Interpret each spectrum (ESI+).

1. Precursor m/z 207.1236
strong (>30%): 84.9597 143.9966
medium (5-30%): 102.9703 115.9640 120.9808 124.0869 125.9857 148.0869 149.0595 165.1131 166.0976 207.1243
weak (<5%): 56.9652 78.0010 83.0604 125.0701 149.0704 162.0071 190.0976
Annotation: Precursor loses C2H2O to 165.1131. Ion formula probably C10H15N4O+. Another ion of the same compound would help confirm this. Some main peaks are unassigned, so the spectrum may be mixed. Elutes at 524 s.

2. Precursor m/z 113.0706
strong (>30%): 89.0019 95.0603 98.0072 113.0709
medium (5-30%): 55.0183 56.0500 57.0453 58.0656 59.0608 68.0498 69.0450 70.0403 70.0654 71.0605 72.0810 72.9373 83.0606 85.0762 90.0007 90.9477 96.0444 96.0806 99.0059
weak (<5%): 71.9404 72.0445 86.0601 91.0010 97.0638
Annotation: Precursor loses NH3 to 96.0444, H2O to 95.0603, C2H2O to 71.0605, HNCO to 70.0654. Main product ions: 96.0444 C5H6NO+, 95.0603 C5H7N2+, 59.0608 C2H7N2+. C5H9N2O+; most likely C5H8N2O as [M+H]+. No structure assigned. (p = 0.82). Elutes at 526 s.

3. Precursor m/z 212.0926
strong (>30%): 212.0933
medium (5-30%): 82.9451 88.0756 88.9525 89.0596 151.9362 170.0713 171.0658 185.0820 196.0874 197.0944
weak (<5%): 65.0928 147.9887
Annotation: Precursor loses HCN to 185.0820. No confident formula. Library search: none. Elutes at 486 s.

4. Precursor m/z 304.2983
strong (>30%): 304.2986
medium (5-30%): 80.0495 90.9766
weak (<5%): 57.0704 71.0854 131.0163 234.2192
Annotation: [M]+ of C21H38N; probably Cetylpyridinium, CCCCCCCCCCCCCCCC[n+]1ccccc1 or a near isomer. Elutes at 540 s.

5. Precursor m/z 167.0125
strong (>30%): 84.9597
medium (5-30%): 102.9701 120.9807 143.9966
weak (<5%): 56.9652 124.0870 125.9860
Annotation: Likely inorganic or metal-containing ion. (p = 0.80). Elutes at 451 s.

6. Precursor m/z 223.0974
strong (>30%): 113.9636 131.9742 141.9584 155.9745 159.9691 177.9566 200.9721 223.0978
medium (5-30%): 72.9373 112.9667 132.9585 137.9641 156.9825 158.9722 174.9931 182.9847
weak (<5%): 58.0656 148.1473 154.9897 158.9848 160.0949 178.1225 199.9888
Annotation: C12H15O4+; most likely C12H14O4 as [M+H]+. No structure assigned. Some main peaks are unassigned, so the spectrum may be mixed. Elutes at 520 s.

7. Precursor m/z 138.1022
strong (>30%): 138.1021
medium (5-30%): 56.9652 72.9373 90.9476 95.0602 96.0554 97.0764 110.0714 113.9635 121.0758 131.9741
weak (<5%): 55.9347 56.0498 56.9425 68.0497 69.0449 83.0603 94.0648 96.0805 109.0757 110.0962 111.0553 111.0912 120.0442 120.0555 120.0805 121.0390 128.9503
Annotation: Precursor loses NH3 to 121.0758, HCN to 111.0912, C2H4 to 110.0714, C3H6 to 96.0554. Fragment formulas: 121.0758 C7H9N2+, 110.0714 C5H8N3+, 97.0764 C5H9N2+, 95.0602 C5H7N2+. Ion formula probably C7H12N3+. Elutes at 498 s.

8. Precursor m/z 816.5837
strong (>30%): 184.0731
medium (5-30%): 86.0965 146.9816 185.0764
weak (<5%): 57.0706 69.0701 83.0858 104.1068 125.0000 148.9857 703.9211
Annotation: Fragments: 146.9816 C2H5NaO4P+, 104.1068 C5H14NO+, 86.0965 C5H12N+. Ion formula probably C46H84NNaO7P+. Likely class: Glycerophospholipids. (p = 0.57). Elutes at 479 s.

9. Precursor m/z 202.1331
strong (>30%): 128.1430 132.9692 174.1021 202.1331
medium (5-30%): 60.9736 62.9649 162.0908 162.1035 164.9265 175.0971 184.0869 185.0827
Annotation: Precursor loses C2H4 to 174.1021. No confident formula. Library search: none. Elutes at 535 s.

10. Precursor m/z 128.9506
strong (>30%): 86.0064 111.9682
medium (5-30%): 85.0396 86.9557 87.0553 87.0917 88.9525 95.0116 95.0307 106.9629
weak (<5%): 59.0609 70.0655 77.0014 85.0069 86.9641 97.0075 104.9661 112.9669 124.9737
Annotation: No confident formula. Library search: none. Elutes at 780 s.

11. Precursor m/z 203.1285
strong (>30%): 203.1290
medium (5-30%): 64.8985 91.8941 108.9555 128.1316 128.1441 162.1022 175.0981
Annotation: Precursor loses C2H4 to 175.0981. Ion formula probably C11H15N4+. Another ion of the same compound would help confirm this. Elutes at 491 s.

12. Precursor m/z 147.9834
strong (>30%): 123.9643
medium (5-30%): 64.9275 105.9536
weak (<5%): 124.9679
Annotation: Likely inorganic or metal-containing ion. (p = 0.80). Elutes at 779 s.

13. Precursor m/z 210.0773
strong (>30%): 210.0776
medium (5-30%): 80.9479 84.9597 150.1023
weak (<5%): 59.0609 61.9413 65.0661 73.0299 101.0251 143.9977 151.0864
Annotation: No confident formula. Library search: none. Elutes at 491 s.

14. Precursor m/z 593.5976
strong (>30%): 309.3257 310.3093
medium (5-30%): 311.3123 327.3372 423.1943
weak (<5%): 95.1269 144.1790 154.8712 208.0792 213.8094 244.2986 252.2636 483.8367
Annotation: Ion formula probably C38H77N2O2+. This spectrum alone may not be enough to confirm it. (p = 0.79). Elutes at 666 s.
Candidates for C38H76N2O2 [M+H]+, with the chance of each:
- CCCCCCCCCCCCCCCCCC(=O)NCCNC(=O)CCCCCCCCCCCCCCCCC (47%)
- other (53%)

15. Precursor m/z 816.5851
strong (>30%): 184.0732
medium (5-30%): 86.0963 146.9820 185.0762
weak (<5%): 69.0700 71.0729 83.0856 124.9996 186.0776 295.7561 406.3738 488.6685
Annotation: Ion formula probably C46H84NNaO7P+. (p = 0.57). Elutes at 542 s.

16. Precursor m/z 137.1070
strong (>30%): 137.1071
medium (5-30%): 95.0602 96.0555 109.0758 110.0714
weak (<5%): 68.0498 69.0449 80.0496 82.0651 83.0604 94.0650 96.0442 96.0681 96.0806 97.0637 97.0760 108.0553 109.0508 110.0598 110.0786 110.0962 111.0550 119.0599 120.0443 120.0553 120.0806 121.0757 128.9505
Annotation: Precursor loses NH3 to 120.0806, HCN to 110.0962, C2H4 to 109.0758, C3H6 to 95.0602. Fragments: 120.0806 C8H10N+, 109.0758 C6H9N2+, 96.0806 C6H10N+, 95.0602 C5H7N2+. C8H13N2+; most likely C8H12N2 as [M+H]+. No structure assigned. (p = 0.79). Elutes at 505 s.
Candidates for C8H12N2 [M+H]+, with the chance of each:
- 2,3,5,6-Tetramethylpyrazine, Cc1nc(C)c(C)nc1C (6%)
- 3,5-dimethyl-1-prop-2-enylpyrazole, C=CCn1nc(C)cc1C (4%)
- 2-ethyl-3,5-dimethylpyrazine, CCc1ncc(C)nc1C (3%)
- other (87%)

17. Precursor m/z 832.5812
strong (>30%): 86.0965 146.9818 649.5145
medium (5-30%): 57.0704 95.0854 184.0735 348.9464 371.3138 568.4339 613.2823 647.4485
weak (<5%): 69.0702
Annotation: C46H84NNaO8P+; most likely C46H84NO8P as [M+Na]+. No structure assigned. This scan alone may not settle the call. (p = 0.87). Elutes at 440 s.

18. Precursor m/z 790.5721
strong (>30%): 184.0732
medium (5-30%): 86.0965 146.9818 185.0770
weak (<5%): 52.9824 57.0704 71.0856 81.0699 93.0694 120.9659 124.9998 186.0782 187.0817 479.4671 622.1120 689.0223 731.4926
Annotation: Fragment formulas: 146.9818 C2H5NaO4P+, 86.0965 C5H12N+, 57.0704 C4H9+. Ion formula probably C44H82NNaO7P+. Likely class: Glycerophospholipids. (p = 0.56). Elutes at 482 s.

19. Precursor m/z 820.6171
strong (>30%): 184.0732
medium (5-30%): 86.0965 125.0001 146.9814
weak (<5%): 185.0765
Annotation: Fragment formulas: 184.0732 C5H15NO4P+, 125.0001 C2H6O4P+, 86.0965 C5H12N+. Probably PC O-40:6, C48H86NO7P, as [M+H]+. (p = 0.73). Elutes at 542 s.

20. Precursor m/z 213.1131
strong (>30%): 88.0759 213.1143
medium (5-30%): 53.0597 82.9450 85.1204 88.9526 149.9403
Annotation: Likely inorganic or metal-containing ion. This scan alone may not settle the call. (p = 0.78). Elutes at 448 s.

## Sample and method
Species: Homo sapiens
Acquired on: Q Exactive
Extract: 80% ethanol
Method: Kinetex 2.6 um C18
Material: serum (NIST SRM 1950)
Dose: dilution factor 625
Data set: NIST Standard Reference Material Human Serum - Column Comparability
Keywords: GNPS, NIST, Serum, Chromatography
